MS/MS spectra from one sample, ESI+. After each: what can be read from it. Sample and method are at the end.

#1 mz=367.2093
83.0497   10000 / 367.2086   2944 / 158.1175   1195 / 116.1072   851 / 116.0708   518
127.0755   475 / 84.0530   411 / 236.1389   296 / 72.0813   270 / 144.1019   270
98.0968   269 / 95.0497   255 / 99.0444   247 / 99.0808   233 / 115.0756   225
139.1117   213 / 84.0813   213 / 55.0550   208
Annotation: [M+Na]+ of C18H32O6; a weak lead is delta14-9-PhytoF, CCC(O)C=CC(O)C1CC(O)C(CCCCCCCC(=O)O)O1 or something close to it. A better scan would help confirm this. RT = 177 s.
Peak assignments: 367.2086: C18H32NaO6+ precursor | 127.0755: C7H11O2+ | 83.0497: C5H7O+
Ranked candidates for C18H32O6 [M+Na]+: delta14-9-PhytoF, CCC(O)C=CC(O)C1CC(O)C(CCCCCCCC(=O)O)O1: 0.13 | delta10-13-PhytoF, CCC1OC(C(O)C=CC(O)CCCCCCCC(=O)O)CC1O: 0.06 | delta14-10-PhytoF, CCC(O)C=CC1OC(C(O)CCCCCCCC(=O)O)CC1O: 0.06 | FA 18:2+4O, CCC(O)C1CC(O)C(C=CC(O)CCCCCCCC(=O)O)O1: 0.05 | CCC(O)C1CC(O)C(CC=CCC(O)CCCCCC(=O)O)O1: 0.04 | not listed: 0.66

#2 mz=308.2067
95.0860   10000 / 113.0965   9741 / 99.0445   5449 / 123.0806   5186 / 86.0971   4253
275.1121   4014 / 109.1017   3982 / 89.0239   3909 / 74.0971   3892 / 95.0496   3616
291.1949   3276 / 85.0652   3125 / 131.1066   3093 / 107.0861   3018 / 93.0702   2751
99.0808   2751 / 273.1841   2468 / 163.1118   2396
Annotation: Best ion formula, uncertain: C14H30NO6+. RT = 177 s.
Peak assignments: 163.1118: C11H15O+ | 131.1066: C7H15O2+ | 123.0806: C8H11O+ | 113.0965: C7H13O+ | 109.1017: C8H13+ | 107.0861: C8H11+ | 99.0808: C6H11O+ | 99.0445: C5H7O2+ | 95.0860: C7H11+ | 95.0496: C6H7O+ | 93.0702: C7H9+ | 89.0239: C3H5O3+ | 86.0971: C5H12N+ | 85.0652: C5H9O+ | 74.0971: C4H12N+

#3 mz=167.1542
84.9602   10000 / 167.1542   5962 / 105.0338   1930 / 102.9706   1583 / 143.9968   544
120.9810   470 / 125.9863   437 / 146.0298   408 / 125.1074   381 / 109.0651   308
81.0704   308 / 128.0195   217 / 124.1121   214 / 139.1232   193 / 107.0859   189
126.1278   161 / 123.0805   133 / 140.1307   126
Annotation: Best ion formula, uncertain: C10H19N2+. This spectrum alone may not be enough to confirm it. Much of the strong signal is not assigned to this ion. RT = 178 s

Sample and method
Sample origin: Homo sapiens
Mass spectrometer: Q Exactive
Study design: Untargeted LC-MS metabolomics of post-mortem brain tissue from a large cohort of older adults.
Material: brain tissue
Title: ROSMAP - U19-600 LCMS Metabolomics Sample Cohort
Keywords: brain
